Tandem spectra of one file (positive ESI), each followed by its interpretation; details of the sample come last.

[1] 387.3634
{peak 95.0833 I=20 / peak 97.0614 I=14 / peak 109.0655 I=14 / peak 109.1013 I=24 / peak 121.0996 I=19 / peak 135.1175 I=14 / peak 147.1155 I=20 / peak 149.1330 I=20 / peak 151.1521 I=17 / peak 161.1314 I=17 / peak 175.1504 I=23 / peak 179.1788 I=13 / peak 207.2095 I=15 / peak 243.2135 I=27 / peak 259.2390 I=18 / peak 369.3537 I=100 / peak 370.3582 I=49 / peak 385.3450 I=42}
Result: Best ion formula, uncertain: C27H47O+. This scan alone may not settle the call. Retention 9.2 min.

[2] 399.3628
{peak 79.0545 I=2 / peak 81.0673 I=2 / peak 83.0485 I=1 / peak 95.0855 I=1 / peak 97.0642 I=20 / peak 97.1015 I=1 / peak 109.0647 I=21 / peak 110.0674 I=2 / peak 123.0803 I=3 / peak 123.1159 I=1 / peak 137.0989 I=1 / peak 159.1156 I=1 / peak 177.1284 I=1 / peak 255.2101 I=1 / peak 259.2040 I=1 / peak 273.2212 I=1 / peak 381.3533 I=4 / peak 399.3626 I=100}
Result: [M+H]+ of C28H46O; best candidate, uncertain: campest-4-en-3-one, CC(C)C(C)CCC(C)C1CCC2C3CCC4=CC(=O)CCC4(C)C3CCC12C. Class: Steroids and steroid derivatives. Retention 9.2 min.
Assigned peaks: 79.0545 C6H7+; 83.0485 C5H7O+; 95.0855 C7H11+; 97.0642 C6H9O+; 97.1015 C7H13+; 109.0647 C7H9O+; 123.0803 C8H11O+; 123.1159 C9H15+; 159.1156 C12H15+; 255.2101 C19H27+; 273.2212 C19H29O+; 399.3626 C28H47O+ (precursor)
Possible structures for C28H46O [M+H]+ (probability): campest-4-en-3-one, CC(C)C(C)CCC(C)C1CCC2C3CCC4=CC(=O)CCC4(C)C3CCC12C (68%); CCC(C)CCCC(C)C1CCC2C3CCC4=CC(=O)CCC4(C)C3CCC12C (3%); other (29%)

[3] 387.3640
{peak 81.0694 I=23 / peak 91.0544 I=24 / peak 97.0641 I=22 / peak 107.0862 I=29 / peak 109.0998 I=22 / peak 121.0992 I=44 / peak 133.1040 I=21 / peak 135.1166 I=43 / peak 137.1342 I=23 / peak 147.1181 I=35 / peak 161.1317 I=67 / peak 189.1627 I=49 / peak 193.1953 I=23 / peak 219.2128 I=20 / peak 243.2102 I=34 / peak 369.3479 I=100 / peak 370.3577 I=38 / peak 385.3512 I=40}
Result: Small ions: 161.1317 C12H17+, 135.1166 C10H15+, 97.0641 C6H9O+, 91.0544 C7H7+, 81.0694 C6H9+. Commonly read as 91.0544 (benzyl or tropylium), though other structures fit. Retention 9.2 min.

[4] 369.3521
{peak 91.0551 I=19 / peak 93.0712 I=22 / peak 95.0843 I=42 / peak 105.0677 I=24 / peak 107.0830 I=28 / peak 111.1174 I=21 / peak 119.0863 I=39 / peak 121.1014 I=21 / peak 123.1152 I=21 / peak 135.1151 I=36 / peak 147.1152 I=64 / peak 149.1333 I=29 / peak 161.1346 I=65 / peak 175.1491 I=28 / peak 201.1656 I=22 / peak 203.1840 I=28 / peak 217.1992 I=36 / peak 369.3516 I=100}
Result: Best ion formula, uncertain: C27H45+. Possibly formed in the source. Some main peaks are unassigned, so the spectrum may be mixed. Retention 9.2 min.

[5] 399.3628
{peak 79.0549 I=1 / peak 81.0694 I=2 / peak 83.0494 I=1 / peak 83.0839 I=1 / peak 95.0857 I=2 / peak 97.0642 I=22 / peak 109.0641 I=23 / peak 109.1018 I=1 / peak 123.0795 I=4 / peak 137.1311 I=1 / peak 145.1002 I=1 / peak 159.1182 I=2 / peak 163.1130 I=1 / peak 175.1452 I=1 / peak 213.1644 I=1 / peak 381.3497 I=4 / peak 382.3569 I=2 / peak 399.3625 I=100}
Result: [M+H]+ of C28H46O; best candidate, uncertain: campest-4-en-3-one, CC(C)C(C)CCC(C)C1CCC2C3CCC4=CC(=O)CCC4(C)C3CCC12C. Class: Steroids and steroid derivatives. Retention 9.2 min.
Assigned peaks: 79.0549 C6H7+; 81.0694 C6H9+; 83.0494 C5H7O+; 95.0857 C7H11+; 97.0642 C6H9O+; 109.0641 C7H9O+; 109.1018 C8H13+; 123.0795 C8H11O+; 145.1002 C11H13+; 381.3497 C28H45+ loss of H2O; 399.3625 C28H47O+ (precursor)
Possible structures for C28H46O [M+H]+ (probability): campest-4-en-3-one, CC(C)C(C)CCC(C)C1CCC2C3CCC4=CC(=O)CCC4(C)C3CCC12C (69%); CCC(C)CCCC(C)C1CCC2C3CCC4=CC(=O)CCC4(C)C3CCC12C (3%); other (28%)

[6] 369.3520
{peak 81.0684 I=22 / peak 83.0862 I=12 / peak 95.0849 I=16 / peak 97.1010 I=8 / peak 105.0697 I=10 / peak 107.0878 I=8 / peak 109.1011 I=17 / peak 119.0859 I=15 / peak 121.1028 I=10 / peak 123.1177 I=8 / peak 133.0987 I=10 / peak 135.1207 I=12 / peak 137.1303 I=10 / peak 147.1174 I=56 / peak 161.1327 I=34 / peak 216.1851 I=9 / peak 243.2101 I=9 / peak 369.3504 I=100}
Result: Composition C27H45+; not identified further. This scan alone may not settle the call. Retention 9.2 min.
Assigned peaks: 83.0862 C6H11+; 95.0849 C7H11+; 97.1010 C7H13+; 105.0697 C8H9+; 109.1011 C8H13+; 119.0859 C9H11+; 147.1174 C11H15+; 161.1327 C12H17+; 243.2101 C18H27+; 369.3504 C27H45+ (precursor)

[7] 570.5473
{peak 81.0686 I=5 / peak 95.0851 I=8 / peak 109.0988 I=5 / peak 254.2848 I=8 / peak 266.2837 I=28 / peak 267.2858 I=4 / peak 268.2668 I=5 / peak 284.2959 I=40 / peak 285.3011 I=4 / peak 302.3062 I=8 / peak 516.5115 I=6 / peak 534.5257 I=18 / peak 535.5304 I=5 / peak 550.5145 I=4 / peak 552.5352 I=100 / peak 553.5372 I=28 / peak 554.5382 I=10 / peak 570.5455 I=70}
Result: Tentatively the lipid Cer 35:0;O3 (C35H71NO4, [M+H]+). Retention 9.2 min.
Assigned peaks: 95.0851 C7H11+; 266.2837 C18H36N+; 516.5115 C35H66NO+ loss of 3 H2O; 552.5352 C35H70NO3+ loss of H2O

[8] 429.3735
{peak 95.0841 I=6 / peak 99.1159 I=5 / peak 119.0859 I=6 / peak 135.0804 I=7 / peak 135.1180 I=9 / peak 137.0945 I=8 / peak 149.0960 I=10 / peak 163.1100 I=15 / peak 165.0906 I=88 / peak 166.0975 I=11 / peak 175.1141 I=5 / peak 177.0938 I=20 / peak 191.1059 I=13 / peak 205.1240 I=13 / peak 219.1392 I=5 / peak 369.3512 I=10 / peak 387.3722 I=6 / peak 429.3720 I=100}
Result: Composition C29H49O2+; not identified further. This scan alone may not settle the call. Retention 9.2 min.
Assigned peaks: 99.1159 C7H15+; 119.0859 C9H11+; 135.0804 C9H11O+; 149.0960 C10H13O+; 165.0906 C10H13O2+; 166.0975 C10H14O2+•; 191.1059 C12H15O2+; 369.3512 C27H45+ loss of C2H4O2; 429.3720 C29H49O2+ (precursor)

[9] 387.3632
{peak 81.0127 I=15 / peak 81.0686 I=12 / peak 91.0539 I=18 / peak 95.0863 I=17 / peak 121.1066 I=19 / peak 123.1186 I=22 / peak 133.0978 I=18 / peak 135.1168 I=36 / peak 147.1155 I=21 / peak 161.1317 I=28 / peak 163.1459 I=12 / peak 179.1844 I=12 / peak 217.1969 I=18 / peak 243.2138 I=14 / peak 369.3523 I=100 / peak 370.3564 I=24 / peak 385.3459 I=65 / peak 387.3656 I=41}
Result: Best ion formula, uncertain: C27H47O+. Retention 9.2 min.

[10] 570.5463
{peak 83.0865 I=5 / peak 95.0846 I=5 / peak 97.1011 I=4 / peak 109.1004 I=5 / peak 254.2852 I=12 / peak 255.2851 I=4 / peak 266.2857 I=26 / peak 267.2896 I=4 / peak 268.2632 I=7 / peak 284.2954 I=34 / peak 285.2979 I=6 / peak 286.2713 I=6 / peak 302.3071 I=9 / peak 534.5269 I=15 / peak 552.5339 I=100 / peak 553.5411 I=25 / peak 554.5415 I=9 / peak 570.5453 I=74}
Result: Tentatively the lipid Cer 35:0;O3 (C35H71NO4, [M+H]+). Retention 9.2 min.
Assigned peaks: 95.0846 C7H11+; 109.1004 C8H13+; 268.2632 C17H34NO+; 552.5339 C35H70NO3+ loss of H2O; 570.5453 C35H72NO4+ (precursor)

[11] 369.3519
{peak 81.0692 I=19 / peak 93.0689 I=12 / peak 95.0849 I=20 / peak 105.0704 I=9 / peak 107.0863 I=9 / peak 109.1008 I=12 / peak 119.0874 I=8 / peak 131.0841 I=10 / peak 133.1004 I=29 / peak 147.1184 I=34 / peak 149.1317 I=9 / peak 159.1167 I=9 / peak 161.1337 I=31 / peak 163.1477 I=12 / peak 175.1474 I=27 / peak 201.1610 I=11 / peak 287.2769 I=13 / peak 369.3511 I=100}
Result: Composition C27H45+; not identified further. Possibly formed in the source. Retention 9.2 min.

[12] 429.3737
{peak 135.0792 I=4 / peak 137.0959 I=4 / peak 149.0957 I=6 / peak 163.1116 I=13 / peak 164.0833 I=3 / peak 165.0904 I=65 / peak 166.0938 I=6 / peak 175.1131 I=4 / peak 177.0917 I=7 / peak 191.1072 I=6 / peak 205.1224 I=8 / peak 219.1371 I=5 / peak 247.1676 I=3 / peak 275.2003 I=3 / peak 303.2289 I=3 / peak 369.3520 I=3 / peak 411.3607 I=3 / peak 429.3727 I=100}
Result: Ion C29H49O2+, likely [M+H]+ of C29H48O2; structure open. Class: Prenol lipids. Retention 9.2 min.
Assigned peaks: 135.0792 C9H11O+; 137.0959 C9H13O+; 149.0957 C10H13O+; 163.1116 C11H15O+; 165.0904 C10H13O2+; 191.1072 C12H15O2+; 205.1224 C13H17O2+; 219.1371 C14H19O2+; 275.2003 C18H27O2+; 369.3520 C27H45+ loss of C2H4O2; 411.3607 C29H47O+ loss of H2O; 429.3727 C29H49O2+ (precursor)
Possible structures for C29H48O2 [M+H]+ (probability): C=C(C)CCCC(C)CCCC(C)CCCC1(C)CCc2c(C)c(O)c(C)c(C)c2O1 (30%); C=C(C)C(CCC(C)CCCC(C)C)CCC1(C)CCc2c(C)c(O)c(C)c(C)c2O1 (3%); other (67%)

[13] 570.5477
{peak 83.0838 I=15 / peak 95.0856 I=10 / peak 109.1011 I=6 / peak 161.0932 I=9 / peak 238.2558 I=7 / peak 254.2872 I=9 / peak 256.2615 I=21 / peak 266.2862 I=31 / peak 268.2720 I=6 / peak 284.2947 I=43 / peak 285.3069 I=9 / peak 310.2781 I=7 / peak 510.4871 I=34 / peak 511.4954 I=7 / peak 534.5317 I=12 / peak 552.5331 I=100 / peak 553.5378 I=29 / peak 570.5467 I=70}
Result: Best ion formula, uncertain: C35H72NO4+. This scan alone may not settle the call. Retention 9.2 min.
Assigned peaks: 95.0856 C7H11+; 109.1011 C8H13+; 284.2947 C18H38NO+; 510.4871 C32H64NO3+ loss of C3H8O; 552.5331 C35H70NO3+ loss of H2O; 570.5467 C35H72NO4+ (precursor)

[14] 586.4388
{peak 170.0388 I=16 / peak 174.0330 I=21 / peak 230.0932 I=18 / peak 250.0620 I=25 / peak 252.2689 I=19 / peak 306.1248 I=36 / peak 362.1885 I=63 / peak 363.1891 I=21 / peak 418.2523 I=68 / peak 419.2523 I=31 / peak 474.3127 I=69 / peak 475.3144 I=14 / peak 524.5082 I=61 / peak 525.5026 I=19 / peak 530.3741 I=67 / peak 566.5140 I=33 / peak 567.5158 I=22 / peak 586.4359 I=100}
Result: Ion C36H61NO3P+, likely [M+H]+ of C36H60NO3P; structure open. Retention 9.2 min.

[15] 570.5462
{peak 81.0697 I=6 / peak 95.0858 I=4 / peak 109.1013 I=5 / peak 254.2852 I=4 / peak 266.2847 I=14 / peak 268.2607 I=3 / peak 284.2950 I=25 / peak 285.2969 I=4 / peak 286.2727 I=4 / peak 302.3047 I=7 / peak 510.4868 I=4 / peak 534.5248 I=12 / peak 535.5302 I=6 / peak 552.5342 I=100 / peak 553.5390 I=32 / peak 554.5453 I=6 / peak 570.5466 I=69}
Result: Tentatively the lipid Cer 35:0;O3 (C35H71NO4, [M+H]+). Retention 9.3 min.
Assigned peaks: 81.0697 C6H9+; 95.0858 C7H11+; 109.1013 C8H13+; 284.2950 C18H38NO+; 286.2727 C17H36NO2+; 302.3047 C18H40NO2+; 510.4868 C32H64NO3+ loss of C3H8O; 534.5248 C35H68NO2+ loss of 2 H2O; 552.5342 C35H70NO3+ loss of H2O; 570.5466 C35H72NO4+ (precursor)

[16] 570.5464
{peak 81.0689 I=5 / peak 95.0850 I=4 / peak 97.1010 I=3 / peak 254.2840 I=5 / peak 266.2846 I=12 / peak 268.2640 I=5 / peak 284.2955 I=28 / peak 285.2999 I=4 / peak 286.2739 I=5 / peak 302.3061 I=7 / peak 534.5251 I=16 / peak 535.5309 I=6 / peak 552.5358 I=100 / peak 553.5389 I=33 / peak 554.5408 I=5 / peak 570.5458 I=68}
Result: Composition C35H72NO4+; not identified further. Retention 9.3 min.

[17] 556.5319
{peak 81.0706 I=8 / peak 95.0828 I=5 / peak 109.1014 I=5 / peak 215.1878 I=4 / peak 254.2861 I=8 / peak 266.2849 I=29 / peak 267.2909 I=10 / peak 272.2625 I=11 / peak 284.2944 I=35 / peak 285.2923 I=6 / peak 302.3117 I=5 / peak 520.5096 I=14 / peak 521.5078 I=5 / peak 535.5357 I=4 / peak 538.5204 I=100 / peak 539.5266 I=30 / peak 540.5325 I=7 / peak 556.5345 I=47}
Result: Composition C34H70NO4+; not identified further. Retention 9.4 min.

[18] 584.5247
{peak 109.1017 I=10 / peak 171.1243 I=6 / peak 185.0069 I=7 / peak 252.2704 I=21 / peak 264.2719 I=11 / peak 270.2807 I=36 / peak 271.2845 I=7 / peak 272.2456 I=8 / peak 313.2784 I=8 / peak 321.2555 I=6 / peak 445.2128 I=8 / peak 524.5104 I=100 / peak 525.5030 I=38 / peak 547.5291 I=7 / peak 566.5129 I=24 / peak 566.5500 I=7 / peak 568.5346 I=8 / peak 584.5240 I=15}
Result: Best ion formula, uncertain: C35H70NO5+. Some main peaks are unassigned, so the spectrum may be mixed. Retention 9.5 min.

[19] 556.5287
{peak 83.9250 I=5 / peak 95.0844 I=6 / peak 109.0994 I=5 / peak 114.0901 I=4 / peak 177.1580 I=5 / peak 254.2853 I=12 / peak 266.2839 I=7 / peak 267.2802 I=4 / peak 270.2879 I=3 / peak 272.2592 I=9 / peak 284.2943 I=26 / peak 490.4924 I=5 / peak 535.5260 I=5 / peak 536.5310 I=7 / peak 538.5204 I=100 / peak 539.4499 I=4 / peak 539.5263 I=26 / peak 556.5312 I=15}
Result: Best ion formula, uncertain: C34H70NO4+. Retention 9.5 min.

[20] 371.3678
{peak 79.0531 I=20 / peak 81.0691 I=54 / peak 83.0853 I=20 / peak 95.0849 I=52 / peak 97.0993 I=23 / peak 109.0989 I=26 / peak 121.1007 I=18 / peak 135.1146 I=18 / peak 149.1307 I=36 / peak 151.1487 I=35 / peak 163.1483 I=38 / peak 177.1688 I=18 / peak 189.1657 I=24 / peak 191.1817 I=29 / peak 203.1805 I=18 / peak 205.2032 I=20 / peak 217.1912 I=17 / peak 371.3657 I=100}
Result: Composition C27H47+; not identified further. This scan alone may not settle the call. Retention 9.5 min.

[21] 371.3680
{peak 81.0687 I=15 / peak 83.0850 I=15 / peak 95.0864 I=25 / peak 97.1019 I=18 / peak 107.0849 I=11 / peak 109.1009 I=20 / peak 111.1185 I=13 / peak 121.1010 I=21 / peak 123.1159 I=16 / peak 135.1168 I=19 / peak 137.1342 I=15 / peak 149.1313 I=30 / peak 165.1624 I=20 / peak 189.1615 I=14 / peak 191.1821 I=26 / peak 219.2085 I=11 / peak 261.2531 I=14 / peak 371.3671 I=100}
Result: Best ion formula, uncertain: C27H47+. Retention 9.5 min.

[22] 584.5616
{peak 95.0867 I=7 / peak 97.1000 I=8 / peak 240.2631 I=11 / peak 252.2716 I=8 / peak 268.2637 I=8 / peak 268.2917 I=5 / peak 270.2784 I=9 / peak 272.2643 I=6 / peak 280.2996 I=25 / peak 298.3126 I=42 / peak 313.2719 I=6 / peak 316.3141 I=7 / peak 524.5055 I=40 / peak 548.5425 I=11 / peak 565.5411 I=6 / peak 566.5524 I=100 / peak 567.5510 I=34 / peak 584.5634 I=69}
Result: Composition C36H74NO4+; not identified further. This scan alone may not settle the call. Retention 9.5 min.

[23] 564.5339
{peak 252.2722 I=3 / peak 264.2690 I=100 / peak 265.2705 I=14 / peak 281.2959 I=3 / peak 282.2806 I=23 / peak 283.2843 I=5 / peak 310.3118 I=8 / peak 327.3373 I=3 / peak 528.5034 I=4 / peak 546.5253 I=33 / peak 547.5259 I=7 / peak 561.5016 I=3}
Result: Composition C36H70NO3+; not identified further. This scan alone may not settle the call. Retention 9.5 min.

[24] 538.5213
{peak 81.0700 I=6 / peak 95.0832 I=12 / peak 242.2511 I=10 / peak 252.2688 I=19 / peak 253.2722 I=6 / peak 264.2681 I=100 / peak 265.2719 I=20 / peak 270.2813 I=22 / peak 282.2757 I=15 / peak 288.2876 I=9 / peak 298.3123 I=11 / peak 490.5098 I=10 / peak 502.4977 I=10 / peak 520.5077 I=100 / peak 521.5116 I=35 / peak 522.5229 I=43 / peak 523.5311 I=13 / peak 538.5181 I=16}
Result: Tentatively the lipid Cer 34:1;O2 (C34H67NO3, [M+H]+). This scan alone may not settle the call. Retention 9.6 min.
Assigned peaks: 81.0700 C6H9+; 252.2688 C17H34N+; 264.2681 C18H34N+; 502.4977 C34H64NO+ loss of 2 H2O; 520.5077 C34H66NO2+ loss of H2O

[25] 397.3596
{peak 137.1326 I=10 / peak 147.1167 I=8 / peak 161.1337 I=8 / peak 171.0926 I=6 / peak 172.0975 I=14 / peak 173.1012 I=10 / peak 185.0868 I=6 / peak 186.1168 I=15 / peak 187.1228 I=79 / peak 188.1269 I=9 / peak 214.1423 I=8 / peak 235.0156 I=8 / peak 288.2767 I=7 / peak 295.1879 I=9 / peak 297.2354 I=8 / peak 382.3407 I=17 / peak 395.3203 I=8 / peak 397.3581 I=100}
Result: Small ions: 147.1167 C11H15+, 137.1326 C10H17+. Retention 9.6 min.

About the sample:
Sample origin: Homo sapiens
Mass spectrometer: maXis
Preparation in this study: Swab heads extracted with 90% ethanol, sonicated, dried and resuspended; RP-HPLC (Kinetex C18) with Bruker Impact HD qTOF, positive ESI, data-dependent MS/MS, 13 min gradient.
Sample: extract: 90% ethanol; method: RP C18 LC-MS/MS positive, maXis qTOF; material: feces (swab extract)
Title: AMG 500 antibiotics 09222016
Repository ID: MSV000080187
